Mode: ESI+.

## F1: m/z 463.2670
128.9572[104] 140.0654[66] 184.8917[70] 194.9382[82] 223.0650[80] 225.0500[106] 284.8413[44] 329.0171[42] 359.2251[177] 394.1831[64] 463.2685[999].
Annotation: Tentative composition C24H40NaO7+. A better scan would help confirm this. tR 389 s.

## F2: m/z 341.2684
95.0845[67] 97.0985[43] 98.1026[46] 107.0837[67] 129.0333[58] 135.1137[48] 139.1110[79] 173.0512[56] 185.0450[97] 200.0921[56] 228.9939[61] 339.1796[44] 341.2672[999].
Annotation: Tentative composition C20H37O4+. A better scan would help confirm this. tR 394 s.

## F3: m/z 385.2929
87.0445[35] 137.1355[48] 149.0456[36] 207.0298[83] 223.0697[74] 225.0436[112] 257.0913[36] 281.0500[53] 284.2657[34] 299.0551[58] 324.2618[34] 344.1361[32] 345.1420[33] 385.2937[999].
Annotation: Reads as siloxane background ion. A better scan would help confirm this. Confidence 0.93. tR 394 s.

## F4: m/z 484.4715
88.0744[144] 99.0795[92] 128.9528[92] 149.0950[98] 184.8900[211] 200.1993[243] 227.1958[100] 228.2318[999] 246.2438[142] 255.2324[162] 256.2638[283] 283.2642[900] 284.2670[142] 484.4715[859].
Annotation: Composition C30H62NO3+; not identified further. A better scan would help confirm this. Confidence 0.91. tR 399 s.
Peaks: 99.0795 C6H11O+; 228.2318 C14H30NO+; 246.2438 C14H32NO2+; 255.2324 C16H31O2+; 256.2638 C16H34NO+; 283.2642 C18H35O2+; 484.4715 precursor

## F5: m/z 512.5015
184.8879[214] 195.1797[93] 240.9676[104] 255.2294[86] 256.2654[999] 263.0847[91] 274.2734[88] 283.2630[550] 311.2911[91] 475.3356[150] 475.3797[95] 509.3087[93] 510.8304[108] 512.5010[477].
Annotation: Tentative composition C32H66NO3+. A better scan would help confirm this. tR 399 s.

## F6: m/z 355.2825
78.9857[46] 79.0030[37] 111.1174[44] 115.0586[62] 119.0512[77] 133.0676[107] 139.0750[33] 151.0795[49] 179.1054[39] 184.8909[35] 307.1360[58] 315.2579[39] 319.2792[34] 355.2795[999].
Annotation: Small ions: 111.1174 C8H15+. No confident formula. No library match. tR 401 s.

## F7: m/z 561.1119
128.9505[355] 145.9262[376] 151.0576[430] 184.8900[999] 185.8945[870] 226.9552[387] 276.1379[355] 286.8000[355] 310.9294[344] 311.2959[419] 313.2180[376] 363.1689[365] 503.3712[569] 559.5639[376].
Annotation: Reads as inorganic or metal-containing ion. Confidence 0.65. tR 403 s.

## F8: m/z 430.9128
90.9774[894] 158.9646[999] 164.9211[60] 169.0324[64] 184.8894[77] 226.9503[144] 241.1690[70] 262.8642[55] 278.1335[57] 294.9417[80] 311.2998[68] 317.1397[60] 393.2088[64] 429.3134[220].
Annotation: Probably not a sample metabolite as such: salt cluster ion, C6H6O12Na7+. Confidence 0.84. tR 407 s.

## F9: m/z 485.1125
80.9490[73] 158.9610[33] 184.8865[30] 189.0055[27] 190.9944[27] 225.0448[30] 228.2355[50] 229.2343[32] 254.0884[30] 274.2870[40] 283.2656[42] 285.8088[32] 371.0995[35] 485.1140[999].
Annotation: Composition C23H21F3N2NaO3S+; not identified further. Another ion of the same compound would help confirm this. tR 408 s.

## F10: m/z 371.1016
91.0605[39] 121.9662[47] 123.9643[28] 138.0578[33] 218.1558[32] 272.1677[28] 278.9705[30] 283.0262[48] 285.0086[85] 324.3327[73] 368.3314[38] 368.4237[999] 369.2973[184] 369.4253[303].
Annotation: Reads as siloxane background ion. A better scan would help confirm this. Confidence 0.93. tR 409 s.

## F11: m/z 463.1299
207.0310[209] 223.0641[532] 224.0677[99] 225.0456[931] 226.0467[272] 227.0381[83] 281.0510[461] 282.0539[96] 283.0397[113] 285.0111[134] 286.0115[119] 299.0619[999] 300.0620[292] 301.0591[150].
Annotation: No confident formula. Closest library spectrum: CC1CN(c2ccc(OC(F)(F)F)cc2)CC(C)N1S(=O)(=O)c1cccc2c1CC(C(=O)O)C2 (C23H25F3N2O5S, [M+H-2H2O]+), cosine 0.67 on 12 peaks; too weak to name it. tR 409 s.

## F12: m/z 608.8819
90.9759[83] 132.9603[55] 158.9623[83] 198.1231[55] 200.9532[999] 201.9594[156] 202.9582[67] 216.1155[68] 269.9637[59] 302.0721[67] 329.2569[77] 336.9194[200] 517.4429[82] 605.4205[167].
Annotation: Reads as inorganic or metal-containing ion. A better scan would help confirm this. Confidence 0.78. tR 411 s.

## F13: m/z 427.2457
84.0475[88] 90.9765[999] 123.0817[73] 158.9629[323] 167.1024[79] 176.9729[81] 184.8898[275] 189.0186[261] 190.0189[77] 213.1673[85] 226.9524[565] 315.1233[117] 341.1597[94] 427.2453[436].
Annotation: Tentative composition C24H36NaO5+. A better scan would help confirm this. Some main peaks are unassigned, so the spectrum may be mixed. tR 412 s.

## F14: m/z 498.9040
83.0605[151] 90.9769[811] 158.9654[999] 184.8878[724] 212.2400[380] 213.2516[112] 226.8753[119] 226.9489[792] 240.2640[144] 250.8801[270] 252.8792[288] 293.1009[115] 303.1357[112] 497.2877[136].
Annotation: Reads as inorganic or metal-containing ion. A better scan would help confirm this. Confidence 0.70. tR 413 s.

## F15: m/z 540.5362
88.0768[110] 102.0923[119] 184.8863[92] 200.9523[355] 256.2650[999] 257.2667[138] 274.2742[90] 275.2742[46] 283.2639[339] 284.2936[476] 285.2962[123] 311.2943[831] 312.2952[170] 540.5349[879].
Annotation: Composition C34H70NO3+; not identified further. tR 414 s.

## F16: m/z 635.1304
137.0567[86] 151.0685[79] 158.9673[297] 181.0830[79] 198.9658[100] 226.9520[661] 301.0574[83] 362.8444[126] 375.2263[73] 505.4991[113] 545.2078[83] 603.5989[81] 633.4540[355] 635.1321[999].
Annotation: Reads as inorganic or metal-containing ion. A better scan would help confirm this. Confidence 0.77. tR 414 s.

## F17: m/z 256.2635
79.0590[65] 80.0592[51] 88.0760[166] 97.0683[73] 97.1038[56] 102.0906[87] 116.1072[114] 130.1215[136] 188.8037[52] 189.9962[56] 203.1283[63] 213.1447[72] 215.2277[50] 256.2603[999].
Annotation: Small ions: 116.1072 C6H14NO+, 88.0760 C4H10NO+. No confident formula. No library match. tR 415 s.

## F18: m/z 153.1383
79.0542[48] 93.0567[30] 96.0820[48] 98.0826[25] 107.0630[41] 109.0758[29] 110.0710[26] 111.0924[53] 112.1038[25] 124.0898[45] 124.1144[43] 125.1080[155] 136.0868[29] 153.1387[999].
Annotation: Composition C9H17N2+; not identified further. tR 417 s.

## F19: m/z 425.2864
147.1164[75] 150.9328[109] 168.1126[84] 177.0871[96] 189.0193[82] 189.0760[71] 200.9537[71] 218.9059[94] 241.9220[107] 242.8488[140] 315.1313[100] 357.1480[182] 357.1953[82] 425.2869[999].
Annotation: Tentative composition C22H42NaO6+. A better scan would help confirm this. tR 417 s.

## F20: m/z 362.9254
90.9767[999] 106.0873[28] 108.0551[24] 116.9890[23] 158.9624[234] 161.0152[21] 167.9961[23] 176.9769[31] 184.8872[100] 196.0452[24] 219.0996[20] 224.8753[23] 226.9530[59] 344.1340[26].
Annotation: Reads as inorganic or metal-containing ion. Confidence 0.80. tR 419 s.

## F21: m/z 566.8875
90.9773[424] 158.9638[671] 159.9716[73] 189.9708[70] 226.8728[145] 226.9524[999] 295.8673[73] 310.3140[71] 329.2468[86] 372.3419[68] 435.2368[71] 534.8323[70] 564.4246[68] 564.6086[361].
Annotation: Probably not a sample metabolite as such: salt cluster ion, C8O8F12Na5+. A better scan would help confirm this. Confidence 0.80. tR 420 s.

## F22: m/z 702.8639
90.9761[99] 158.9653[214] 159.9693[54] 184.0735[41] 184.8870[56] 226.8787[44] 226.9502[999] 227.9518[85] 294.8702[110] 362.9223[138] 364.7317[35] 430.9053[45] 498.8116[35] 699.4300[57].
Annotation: Probably not a sample metabolite as such: salt cluster ion, C7H14O21P2Na9+. Confidence 0.82. tR 421 s.

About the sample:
Acquired on: maXis
Sample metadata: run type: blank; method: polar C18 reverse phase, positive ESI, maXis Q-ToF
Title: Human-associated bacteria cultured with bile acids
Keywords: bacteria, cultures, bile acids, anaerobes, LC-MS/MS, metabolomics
